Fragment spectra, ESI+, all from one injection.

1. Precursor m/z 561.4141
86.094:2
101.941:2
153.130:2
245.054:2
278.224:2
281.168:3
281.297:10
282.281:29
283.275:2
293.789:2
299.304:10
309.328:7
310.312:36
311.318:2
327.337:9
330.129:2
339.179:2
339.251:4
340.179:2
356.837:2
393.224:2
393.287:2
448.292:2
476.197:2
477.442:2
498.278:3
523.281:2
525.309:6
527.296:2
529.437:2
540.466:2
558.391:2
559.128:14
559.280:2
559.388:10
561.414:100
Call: Tentative composition C32H58NaO6+. A better scan would help confirm this. tR 5.4 min.

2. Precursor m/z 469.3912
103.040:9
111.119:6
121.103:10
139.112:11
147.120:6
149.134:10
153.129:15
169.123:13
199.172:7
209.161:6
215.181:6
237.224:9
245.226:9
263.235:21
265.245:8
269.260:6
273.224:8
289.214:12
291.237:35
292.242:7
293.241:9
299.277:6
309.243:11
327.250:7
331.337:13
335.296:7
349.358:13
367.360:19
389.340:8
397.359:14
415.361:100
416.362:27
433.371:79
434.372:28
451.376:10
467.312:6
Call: Tentative composition C28H53O5+. tR 5.4 min.
Peak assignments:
451.376 C28H51O4+ (loss of H2O)
433.371 C28H49O3+ (loss of 2 H2O)
415.361 C28H47O2+ (loss of 3 H2O)
389.340 C26H45O2+ (loss of C2H8O3)
367.360 C24H47O2+ (loss of C4H6O3)
335.296 C22H39O2+ (loss of C6H14O3)
331.337 C24H43+ (loss of C4H10O5)
327.250 C19H35O4+ (loss of C9H18O)
309.243 C19H33O3+ (loss of C9H20O2)
263.235 C18H31O+
245.226 C18H29+
237.224 C16H29O+
215.181 C16H23+
199.172 C12H23O2+
169.123 C10H17O2+
149.134 C11H17+
139.112 C9H15O+
121.103 C9H13+
103.040 C4H7O3+

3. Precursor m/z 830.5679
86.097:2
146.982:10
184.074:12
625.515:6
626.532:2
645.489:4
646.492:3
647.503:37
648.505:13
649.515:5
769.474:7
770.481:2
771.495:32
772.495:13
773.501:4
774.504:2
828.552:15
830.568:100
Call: Likely the lipid PC 38:5 (C46H82NO8P, [M+Na]+). A better scan would help confirm this. tR 5.4 min.
Peak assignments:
830.568 precursor
772.495 C42H72NNaO8P+ (loss of C4H10)
771.495 C43H73NaO8P+ (loss of C3H9N)
146.982 C2H5NaO4P+
86.097 C5H12N+

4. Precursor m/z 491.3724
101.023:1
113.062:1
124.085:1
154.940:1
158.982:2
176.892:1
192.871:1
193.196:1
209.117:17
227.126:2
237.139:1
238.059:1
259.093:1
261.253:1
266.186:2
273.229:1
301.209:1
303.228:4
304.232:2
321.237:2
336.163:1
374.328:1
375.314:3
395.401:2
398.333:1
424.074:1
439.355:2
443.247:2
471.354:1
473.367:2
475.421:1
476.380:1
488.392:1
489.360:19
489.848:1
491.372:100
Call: Tentative composition C28H52NaO5+. This ion alone may not settle the call. tR 5.4 min.
Peak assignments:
491.372 precursor
375.314 C21H43O5+ (loss of C7H9Na)
321.237 C18H34NaO3+ (loss of C10H18O2)
303.228 C18H32NaO2+ (loss of C10H20O3)
209.117 C12H17O3+
193.196 C14H25+
101.023 C4H5O3+

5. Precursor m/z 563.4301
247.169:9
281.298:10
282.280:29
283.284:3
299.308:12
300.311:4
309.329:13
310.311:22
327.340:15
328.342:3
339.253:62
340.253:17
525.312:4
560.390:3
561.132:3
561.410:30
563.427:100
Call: Tentative composition C32H60NaO6+. A better scan would help confirm this. tR 5.4 min.

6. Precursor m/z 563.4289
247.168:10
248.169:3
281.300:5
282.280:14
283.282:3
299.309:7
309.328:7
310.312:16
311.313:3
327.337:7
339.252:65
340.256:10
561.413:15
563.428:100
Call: Tentative composition C32H60NaO6+. A better scan would help confirm this. tR 5.5 min.

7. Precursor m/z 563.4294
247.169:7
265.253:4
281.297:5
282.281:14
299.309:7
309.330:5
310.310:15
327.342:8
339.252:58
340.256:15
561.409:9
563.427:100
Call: Tentative composition C32H60NaO6+. A better scan would help confirm this. tR 5.5 min.

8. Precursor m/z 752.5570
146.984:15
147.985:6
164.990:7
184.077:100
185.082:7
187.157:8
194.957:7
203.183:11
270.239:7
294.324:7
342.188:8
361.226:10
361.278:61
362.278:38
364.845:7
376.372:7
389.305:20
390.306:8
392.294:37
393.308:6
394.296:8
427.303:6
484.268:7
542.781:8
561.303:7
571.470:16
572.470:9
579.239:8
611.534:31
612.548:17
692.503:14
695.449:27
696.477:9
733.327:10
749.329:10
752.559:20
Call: Tentative composition C43H79NO7P+. tR 5.5 min.
Peak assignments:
752.559 precursor
692.503 C40H71NO6P+ (loss of C3H8O)
612.548 C37H75NO3P+ (loss of C6H4O4)
572.470 C36H62NO4+ (loss of C7H17O3P)
389.305 C25H41O3+
362.278 C19H41NO3P+
184.077 C12H10NO+
146.984 C4H4O4P+

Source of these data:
Organism: Homo sapiens
MS platform: maXis
Preparation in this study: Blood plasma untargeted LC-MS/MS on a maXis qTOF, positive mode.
Study design: Human blood plasma was collected over time after a dose of probe drugs (omeprazole, dextromethorphan, caffeine, midazolam) before and after antibiotic treatment to test how the gut microbiome affects drug metabolism. The data also serve to test ion identity networking.
Clinical group: after antibiotics
Time: 060 min after dosing
Treatment: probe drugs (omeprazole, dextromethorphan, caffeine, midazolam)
Material: blood plasma
Method: LC-MS/MS positive mode maXis
Project: INN - Drug Metabolism Blood
Keywords: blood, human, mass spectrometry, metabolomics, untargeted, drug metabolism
